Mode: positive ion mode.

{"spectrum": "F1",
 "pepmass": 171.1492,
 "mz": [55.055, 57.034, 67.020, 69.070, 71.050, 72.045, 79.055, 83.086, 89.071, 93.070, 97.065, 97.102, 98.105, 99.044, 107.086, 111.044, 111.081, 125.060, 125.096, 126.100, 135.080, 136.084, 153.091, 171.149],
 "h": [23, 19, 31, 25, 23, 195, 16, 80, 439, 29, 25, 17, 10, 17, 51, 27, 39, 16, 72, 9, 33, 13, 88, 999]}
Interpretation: [M+H]+ of C9H18N2O; a weak lead is 3-Cyclohexyl-1,1-dimethylurea, CN(C)C(=O)NC1CCCCC1 or something close to it. Confidence 0.53. RT = 352 s.
Candidates for C9H18N2O [M+H]+, with the chance of each: 3-Cyclohexyl-1,1-dimethylurea, CN(C)C(=O)NC1CCCCC1, p=0.31; other, p=0.69
Assigned peaks: 171.149 C9H19N2O+ precursor; 125.096 C8H13O+ (loss of CH6N2); 111.081 C7H11O+ (loss of C2H8N2); 107.086 C8H11+ (loss of CH8N2O); 97.065 C6H9O+ (loss of C3H10N2); 93.070 C7H9+ (loss of C2H10N2O); 89.071 C3H9N2O+ (loss of C6H10); 83.086 C6H11+ (loss of C3H8N2O); 72.045 C3H6NO+ (loss of C6H13N); 71.050 C4H7O+; 69.070 C5H9+; 57.034 C3H5O+; 55.055 C4H7+

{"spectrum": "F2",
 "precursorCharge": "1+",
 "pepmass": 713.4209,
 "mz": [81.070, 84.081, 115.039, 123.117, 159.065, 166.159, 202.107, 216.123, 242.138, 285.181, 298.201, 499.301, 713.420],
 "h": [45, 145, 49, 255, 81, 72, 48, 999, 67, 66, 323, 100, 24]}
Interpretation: Best ion formula, uncertain: C36H61N2O12+. Confidence 0.67. RT = 355 s.
Assigned peaks: 713.420 C36H61N2O12+ precursor; 216.123 C10H18NO4+; 202.107 C9H16NO4+; 166.159 C11H20N+; 159.065 C7H11O4+; 123.117 C9H15+; 115.039 C5H7O3+; 84.081 C5H10N+; 81.070 C6H9+

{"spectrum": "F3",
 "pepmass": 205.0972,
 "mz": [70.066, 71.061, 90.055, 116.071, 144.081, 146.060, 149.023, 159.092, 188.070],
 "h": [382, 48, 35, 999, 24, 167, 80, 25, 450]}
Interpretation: [M+H]+ of C11H12N2O2; a weak lead is Tryptophan, NC(Cc1c[nH]c2ccccc12)C(=O)O or something close to it. Confidence 0.57. RT = 355 s.
Candidates for C11H12N2O2 [M+H]+, with the chance of each: Tryptophan, NC(Cc1c[nH]c2ccccc12)C(=O)O, p=0.26; 2-(1H-indol-3-ylmethylamino)acetic acid, O=C(O)CNCc1c[nH]c2ccccc12, p=0.04; other, p=0.70
Assigned peaks: 188.070 C11H10NO2+ (loss of NH3); 146.060 C9H8NO+ (loss of C2H5NO); 116.071 C5H10NO2+ (loss of C6H3N); 71.061 C3H7N2+; 70.066 C4H8N+

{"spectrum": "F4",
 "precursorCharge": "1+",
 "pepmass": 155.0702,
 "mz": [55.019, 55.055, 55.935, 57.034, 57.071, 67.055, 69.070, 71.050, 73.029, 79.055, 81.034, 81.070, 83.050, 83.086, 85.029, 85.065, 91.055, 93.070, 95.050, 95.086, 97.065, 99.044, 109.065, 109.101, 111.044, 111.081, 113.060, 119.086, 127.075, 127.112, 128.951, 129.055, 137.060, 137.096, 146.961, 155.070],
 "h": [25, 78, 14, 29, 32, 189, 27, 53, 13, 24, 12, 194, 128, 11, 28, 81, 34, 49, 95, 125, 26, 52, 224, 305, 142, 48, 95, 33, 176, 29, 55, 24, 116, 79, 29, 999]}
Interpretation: The ion is C8H11O3+. Possibly formed in the source. Confidence 0.96. RT = 358 s.
Assigned peaks: 155.070 C8H11O3+ precursor; 137.060 C8H9O2+ (loss of H2O); 129.055 C6H9O3+ (loss of C2H2); 127.075 C7H11O2+ (loss of CO); 113.060 C6H9O2+ (loss of C2H2O); 111.081 C7H11O+ (loss of CO2); 111.044 C6H7O2+ (loss of C2H4O); 109.065 C7H9O+ (loss of CH2O2); 99.044 C5H7O2+ (loss of C3H4O); 97.065 C6H9O+ (loss of C2H2O2); 95.050 C6H7O+ (loss of C2H4O2); 93.070 C7H9+ (loss of CH2O3); 91.055 C7H7+ (loss of CH2O2 + H2O); 85.065 C5H9O+ (loss of C3H2O2); 85.029 C4H5O2+ (loss of C4H6O); 83.050 C5H7O+ (loss of C3H4O2); 81.070 C6H9+ (loss of C2H2O3); 81.034 C5H5O+ (loss of C3H6O2); 79.055 C6H7+ (loss of C2H4O3); 73.029 C3H5O2+ (loss of C5H6O); 71.050 C4H7O+ (loss of C4H4O2); 69.070 C5H9+ (loss of C3H2O3); 67.055 C5H7+ (loss of C3H4O3); 57.071 C4H9+ (loss of C4H2O3); 57.034 C3H5O+ (loss of C5H6O2); 55.055 C4H7+; 55.019 C3H3O+

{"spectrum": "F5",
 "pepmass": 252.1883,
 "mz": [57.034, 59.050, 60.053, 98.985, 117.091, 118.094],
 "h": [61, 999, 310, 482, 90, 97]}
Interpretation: C12H27O5+; most likely C12H26O5 as [M+H]+. No structure assigned. Likely class: Organooxygen compounds. What was isolated is the M+1 isotope of that ion. Confidence 0.82. RT = 359 s

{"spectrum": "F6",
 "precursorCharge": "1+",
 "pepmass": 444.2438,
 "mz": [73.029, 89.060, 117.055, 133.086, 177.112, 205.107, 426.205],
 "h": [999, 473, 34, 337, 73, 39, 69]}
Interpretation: C18H38NO11+; most likely C18H34O11 as [M+NH4]+. No structure assigned. Confidence 0.81. RT = 362 s.
Candidates for C18H34O11 [M+NH4]+, with the chance of each: O=C(O)CCOCCOCCOCCOCCOCCOCCOCCC(=O)O, p=0.15; O=COCCOCCOCCOCCOCCOCCOCCOCCOC=O (in silico), p=0.14; other, p=0.71
Assigned peaks: 177.112 C8H17O4+; 133.086 C6H13O3+; 89.060 C4H9O2+; 73.029 C3H5O2+

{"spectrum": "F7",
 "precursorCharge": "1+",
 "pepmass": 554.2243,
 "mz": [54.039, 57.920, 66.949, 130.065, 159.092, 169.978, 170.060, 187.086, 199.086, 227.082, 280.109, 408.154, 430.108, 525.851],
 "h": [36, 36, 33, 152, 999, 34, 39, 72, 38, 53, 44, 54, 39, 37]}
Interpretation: C27H32N5O8+; most likely C27H31N5O8 as [M+H]+. No structure assigned. Likely class: Polypeptides. Confidence 0.86. RT = 362 s.
Assigned peaks: 280.109 C16H14N3O2+; 227.082 C13H11N2O2+; 187.086 C11H11N2O+; 159.092 C10H11N2+; 130.065 C9H8N+

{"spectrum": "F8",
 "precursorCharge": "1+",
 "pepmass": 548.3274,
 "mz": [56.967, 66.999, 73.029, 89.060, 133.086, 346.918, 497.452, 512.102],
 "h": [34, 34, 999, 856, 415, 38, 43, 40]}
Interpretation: C23H50NO13+; most likely C23H46O13 as [M+NH4]+. No structure assigned. Confidence 0.86. RT = 365 s.
Candidates for C23H46O13 [M+NH4]+, with the chance of each: O=COCCOCCOCCOCCOCCOCCOCCOCCOCCOCCOCCO (in silico), p=0.20; other, p=0.80
Assigned peaks: 133.086 C6H13O3+; 89.060 C4H9O2+; 73.029 C3H5O2+

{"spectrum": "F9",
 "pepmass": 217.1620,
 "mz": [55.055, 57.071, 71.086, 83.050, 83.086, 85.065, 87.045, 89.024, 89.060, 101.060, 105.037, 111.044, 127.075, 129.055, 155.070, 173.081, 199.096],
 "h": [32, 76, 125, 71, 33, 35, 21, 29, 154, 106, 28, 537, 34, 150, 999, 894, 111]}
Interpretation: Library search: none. No formula scored well. Low-mass fragments fit 71.086 C5H11+. RT = 368 s

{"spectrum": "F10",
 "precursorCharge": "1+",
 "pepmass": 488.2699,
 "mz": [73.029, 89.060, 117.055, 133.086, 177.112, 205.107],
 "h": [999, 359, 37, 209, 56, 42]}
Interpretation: Best ion formula, uncertain: C20H42NO12+. Confidence 0.59. RT = 368 s.
Candidates for C20H38O12 [M+NH4]+, with the chance of each: O=COCCOCCOCCOCCOCCOCCOCCOCCOCCOC=O (in silico), p=0.12; O=C(O)CCOCCOCCOCCOCCOCCOCCOCCOCCC(=O)O, p=0.07; other, p=0.81
Assigned peaks: 205.107 C9H17O5+; 177.112 C8H17O4+; 133.086 C6H13O3+; 89.060 C4H9O2+; 73.029 C3H5O2+

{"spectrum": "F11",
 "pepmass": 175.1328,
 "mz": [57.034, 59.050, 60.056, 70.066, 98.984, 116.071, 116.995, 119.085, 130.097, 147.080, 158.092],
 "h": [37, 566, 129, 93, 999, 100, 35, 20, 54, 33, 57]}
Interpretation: The ion is C9H19O3+. This ion alone may not settle the call. Some main peaks are unassigned, so the spectrum may be mixed. RT = 369 s

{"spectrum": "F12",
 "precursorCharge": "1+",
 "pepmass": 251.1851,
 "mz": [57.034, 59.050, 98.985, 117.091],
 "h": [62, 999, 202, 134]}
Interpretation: Tentatively Tetrapropylene glycol, CC(O)COC(C)COC(C)COC(C)CO (C12H26O5, [M+H]+). Confidence 0.53. RT = 374 s.
Candidates for C12H26O5 [M+H]+, with the chance of each: Tetrapropylene glycol, CC(O)COC(C)COC(C)COC(C)CO, p=0.53; CC(O)COCC(C)OC(C)COCC(C)O, p=0.07; 1-[2-[2-(2-hydroxypropoxy)propoxy]propoxy]propan-2-ol, CC(O)COCC(C)OCC(C)OCC(C)O, p=0.06; 3-[3-[3-(3-hydroxypropoxy)propoxy]propoxy]propan-1-ol, OCCCOCCCOCCCOCCCO, p=0.04; other, p=0.30
Assigned peaks: 117.091 C6H13O2+; 59.050 C3H7O+; 57.034 C3H5O+

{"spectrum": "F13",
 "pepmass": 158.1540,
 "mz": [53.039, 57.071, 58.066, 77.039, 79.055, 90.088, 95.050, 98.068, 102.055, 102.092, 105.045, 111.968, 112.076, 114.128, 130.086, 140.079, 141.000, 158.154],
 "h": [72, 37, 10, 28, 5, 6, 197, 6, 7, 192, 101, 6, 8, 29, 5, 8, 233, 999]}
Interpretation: C9H20NO+; most likely C9H19NO as [M+H]+. No structure assigned. RT = 375 s

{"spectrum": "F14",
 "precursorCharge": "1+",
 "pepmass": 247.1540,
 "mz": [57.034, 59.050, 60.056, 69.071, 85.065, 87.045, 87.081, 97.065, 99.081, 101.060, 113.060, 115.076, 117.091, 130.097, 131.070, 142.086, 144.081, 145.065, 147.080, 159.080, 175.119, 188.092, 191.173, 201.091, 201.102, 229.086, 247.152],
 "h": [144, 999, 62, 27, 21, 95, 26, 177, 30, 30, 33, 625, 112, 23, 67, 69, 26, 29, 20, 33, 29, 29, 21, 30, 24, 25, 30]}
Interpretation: C12H23O5+; most likely C12H22O5 as [M+H]+. No structure assigned. Confidence 0.72. RT = 378 s.
Assigned peaks: 247.152 C12H23O5+ precursor; 131.070 C6H11O3+; 117.091 C6H13O2+; 115.076 C6H11O2+; 97.065 C6H9O+; 87.045 C4H7O2+; 59.050 C3H7O+; 57.034 C3H5O+

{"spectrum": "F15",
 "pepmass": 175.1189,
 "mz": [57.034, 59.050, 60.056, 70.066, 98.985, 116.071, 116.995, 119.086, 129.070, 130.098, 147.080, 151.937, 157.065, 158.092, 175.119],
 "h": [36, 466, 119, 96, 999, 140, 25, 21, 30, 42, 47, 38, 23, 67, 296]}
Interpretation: The ion is C6H15N4O2+. RT = 378 s

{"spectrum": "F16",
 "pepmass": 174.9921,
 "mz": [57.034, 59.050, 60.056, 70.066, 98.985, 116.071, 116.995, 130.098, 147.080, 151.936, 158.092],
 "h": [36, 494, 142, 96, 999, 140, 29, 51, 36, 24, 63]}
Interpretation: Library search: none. No formula scored well. RT = 381 s

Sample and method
Source given for the study: Bathymodiolus antarcticus|1684310
Instrument: Q Exactive
Preparation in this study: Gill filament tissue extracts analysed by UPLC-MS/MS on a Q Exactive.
Sample metadata: material: gill filament
Project: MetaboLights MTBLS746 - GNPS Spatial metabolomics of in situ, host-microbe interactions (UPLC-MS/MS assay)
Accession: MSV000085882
